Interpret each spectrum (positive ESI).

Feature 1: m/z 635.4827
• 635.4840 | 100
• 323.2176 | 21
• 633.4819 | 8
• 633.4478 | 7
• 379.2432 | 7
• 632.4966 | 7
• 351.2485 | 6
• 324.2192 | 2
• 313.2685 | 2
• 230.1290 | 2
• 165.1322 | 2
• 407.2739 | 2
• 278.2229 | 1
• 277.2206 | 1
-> Ion formula probably C38H67O7+. Another ion of the same compound would help confirm this. Elutes at 532 s.
Peak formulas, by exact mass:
635.4840 C38H67O7+ (precursor)
407.2739 C24H39O5+
379.2432 C22H35O5+
351.2485 C21H35O4+
323.2176 C19H31O4+

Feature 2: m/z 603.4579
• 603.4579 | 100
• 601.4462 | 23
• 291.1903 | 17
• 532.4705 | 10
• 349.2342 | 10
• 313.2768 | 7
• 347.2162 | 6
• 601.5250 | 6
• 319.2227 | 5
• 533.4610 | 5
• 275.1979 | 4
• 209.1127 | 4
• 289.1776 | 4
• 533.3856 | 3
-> Ion formula probably C35H64NaO6+. Class: Glycerolipids. This scan alone may not settle the call. Elutes at 536 s.
Peak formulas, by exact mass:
603.4579 C35H64NaO6+ (precursor)
533.4610 C34H61O4+
533.3856 C30H54NaO6+
347.2162 C19H32NaO4+
291.1903 C16H28NaO3+
209.1127 C10H18NaO3+

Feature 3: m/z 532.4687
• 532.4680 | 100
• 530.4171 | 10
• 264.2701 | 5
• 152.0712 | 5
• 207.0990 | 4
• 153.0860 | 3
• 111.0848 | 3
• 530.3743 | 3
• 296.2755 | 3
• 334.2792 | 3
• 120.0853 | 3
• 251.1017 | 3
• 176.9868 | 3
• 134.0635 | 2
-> Composition C32H63NNaO3+; not identified further. Another ion of the same compound would help confirm this. Elutes at 537 s.

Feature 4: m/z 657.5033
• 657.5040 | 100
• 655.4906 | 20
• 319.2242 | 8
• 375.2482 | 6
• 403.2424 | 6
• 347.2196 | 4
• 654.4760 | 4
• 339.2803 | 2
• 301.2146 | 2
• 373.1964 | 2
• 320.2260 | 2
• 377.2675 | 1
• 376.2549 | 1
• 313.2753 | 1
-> Ion formula probably C39H70NaO6+. Elutes at 540 s.

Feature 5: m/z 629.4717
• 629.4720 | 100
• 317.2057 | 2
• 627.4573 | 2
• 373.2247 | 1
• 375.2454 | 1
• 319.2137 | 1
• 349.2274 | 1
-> Composition C37H66NaO6+; not identified further. This scan alone may not settle the call. Elutes at 542 s.

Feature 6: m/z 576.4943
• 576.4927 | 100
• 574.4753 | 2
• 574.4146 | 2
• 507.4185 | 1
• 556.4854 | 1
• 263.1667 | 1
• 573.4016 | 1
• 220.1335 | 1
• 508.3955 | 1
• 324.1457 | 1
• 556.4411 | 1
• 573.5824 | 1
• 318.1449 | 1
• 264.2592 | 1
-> Composition C34H67NNaO4+; not identified further. Another ion of the same compound would help confirm this. Elutes at 544 s.

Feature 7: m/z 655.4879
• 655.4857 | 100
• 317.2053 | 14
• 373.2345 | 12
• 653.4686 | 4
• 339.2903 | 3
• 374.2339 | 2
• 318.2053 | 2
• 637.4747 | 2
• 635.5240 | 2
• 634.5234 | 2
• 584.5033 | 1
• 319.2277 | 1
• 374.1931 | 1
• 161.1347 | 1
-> Ion formula probably C39H68NaO6+. Elutes at 547 s.
Peak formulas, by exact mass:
655.4857 C39H68NaO6+ (precursor)
637.4747 C39H66NaO5+
339.2903 C21H39O3+
319.2277 C20H31O3+
317.2053 C18H30NaO3+

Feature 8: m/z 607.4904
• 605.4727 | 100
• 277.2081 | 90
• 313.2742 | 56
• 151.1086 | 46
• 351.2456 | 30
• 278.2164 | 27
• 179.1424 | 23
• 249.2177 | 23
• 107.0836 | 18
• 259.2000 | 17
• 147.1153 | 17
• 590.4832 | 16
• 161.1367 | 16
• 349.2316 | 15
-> Ion formula probably C37H67O6+. This scan alone may not settle the call. Elutes at 547 s.

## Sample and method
Source given for the study: animalia
Mass spectrometer: maXis
Preparation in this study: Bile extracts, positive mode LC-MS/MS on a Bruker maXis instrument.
Method: positive mode LC-MS/MS, maXis
Material: bile
Title: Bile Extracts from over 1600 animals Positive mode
